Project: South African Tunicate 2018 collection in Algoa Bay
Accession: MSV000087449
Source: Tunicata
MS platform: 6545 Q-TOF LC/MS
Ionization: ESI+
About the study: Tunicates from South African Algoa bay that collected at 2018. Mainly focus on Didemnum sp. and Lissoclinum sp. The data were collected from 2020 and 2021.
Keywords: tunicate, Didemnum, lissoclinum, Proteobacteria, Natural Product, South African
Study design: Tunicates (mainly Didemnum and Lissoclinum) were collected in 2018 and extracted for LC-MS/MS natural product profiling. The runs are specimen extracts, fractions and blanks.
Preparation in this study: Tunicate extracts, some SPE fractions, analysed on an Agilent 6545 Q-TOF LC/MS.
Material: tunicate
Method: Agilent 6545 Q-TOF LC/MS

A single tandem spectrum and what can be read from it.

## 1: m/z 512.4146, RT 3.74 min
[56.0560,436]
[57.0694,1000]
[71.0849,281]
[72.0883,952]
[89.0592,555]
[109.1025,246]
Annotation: Ion formula probably C26H58NO8+. This scan alone may not settle the call.
Assigned peaks: 57.0694: C4H9+; 71.0849: C5H11+; 89.0592: C4H9O2+
Candidates for C26H54O8 [M+NH4]+, with the chance of each: Dodecylheptaglycol, CCCCCCCCCCCCOCCOCCOCCOCCOCCOCCOCCO 0.28; CCCCCCCCOCCOCCOCCOCCOCCOCCOCCOCCCC 0.05; CCCCC(C)C(C)C(C)CCOCCOCCOCCOCCOCCOCCOCCO 0.04; not listed 0.63
